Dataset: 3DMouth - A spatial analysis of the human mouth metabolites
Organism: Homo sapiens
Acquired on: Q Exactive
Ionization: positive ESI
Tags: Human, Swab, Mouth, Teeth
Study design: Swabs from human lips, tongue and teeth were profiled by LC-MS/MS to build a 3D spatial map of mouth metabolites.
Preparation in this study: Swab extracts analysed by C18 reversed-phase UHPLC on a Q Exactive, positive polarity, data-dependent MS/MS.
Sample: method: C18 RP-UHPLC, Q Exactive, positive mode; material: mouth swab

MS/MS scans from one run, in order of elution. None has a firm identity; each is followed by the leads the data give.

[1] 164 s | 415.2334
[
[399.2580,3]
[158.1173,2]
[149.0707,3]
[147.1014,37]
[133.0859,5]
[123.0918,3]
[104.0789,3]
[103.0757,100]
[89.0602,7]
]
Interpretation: Ion formula probably C22H31N4O4+. Another ion of the same compound would help confirm this. (p = 0.60)

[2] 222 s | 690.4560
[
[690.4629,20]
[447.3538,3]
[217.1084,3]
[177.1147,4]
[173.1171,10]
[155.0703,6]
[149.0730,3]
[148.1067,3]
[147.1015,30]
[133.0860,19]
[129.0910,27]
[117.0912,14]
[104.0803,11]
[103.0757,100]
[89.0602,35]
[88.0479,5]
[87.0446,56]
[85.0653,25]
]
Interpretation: Fragment formulas: 147.1015 C7H15O3+, 103.0757 C5H11O2+, 89.0602 C4H9O2+, 87.0446 C4H7O2+. Ion formula probably C32H68NO14+. (p = 0.52)

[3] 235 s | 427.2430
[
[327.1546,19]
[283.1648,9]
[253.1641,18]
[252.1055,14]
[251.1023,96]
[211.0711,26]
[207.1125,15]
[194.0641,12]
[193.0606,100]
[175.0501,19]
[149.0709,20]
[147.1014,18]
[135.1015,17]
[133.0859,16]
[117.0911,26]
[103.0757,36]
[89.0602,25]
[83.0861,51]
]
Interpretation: Fragment formulas: 251.1023 C12H15N2O4+, 193.0606 C9H9N2O3+, 83.0861 C6H11+. Ion formula probably C21H35N2O7+. (p = 0.81)

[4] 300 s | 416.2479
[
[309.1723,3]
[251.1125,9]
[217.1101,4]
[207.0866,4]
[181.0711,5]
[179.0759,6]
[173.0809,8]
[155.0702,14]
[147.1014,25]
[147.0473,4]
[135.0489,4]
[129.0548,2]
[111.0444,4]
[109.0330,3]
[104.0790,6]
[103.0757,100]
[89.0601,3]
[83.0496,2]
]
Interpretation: Ion formula probably C17H38NO10+. This spectrum alone may not be enough to confirm it. (p = 0.68)

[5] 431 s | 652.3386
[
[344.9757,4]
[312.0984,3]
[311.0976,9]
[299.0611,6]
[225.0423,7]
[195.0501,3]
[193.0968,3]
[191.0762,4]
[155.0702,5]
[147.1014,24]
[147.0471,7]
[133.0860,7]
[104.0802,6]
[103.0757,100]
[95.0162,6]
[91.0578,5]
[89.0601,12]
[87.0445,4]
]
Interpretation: Ion formula probably C29H46N7O10+. This spectrum alone may not be enough to confirm it. (p = 0.61)

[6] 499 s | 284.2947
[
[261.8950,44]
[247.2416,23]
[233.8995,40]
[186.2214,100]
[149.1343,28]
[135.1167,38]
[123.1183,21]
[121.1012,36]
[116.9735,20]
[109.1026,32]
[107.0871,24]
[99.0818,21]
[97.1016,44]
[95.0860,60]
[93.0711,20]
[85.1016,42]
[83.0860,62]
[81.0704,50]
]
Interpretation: Likely formula C18H37NO ([M+H]+, ion C18H38NO+). (p = 0.75)

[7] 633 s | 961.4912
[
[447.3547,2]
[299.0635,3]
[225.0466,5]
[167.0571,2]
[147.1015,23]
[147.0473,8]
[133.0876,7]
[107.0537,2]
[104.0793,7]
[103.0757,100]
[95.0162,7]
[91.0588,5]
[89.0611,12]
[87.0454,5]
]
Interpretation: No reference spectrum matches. Formula: undetermined. By mass alone: 89.0611 C4H9O2+, 87.0454 C4H7O2+.

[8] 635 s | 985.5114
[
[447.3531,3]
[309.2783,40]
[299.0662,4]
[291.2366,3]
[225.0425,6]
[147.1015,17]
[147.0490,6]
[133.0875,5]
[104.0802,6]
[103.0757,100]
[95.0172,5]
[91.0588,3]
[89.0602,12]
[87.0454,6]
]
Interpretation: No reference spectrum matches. Formula: undetermined. By mass alone: 89.0602 C4H9O2+, 87.0454 C4H7O2+.

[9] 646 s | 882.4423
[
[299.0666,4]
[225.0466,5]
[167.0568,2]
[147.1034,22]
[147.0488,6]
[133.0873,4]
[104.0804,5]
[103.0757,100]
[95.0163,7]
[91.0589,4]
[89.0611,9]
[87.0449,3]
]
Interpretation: [2M+NH4]+ of C20H32O10; best candidate, uncertain: 1,4,7,14,17,20-hexaoxacyclohexacosane-8,13,21,26-tetrone, O=C1CCCCC(=O)OCCOCCOC(=O)CCCCC(=O)OCCOCCO1. Likely class: Carboxylic acids and derivatives. Another ion of the same compound would help confirm this. (p = 0.56)
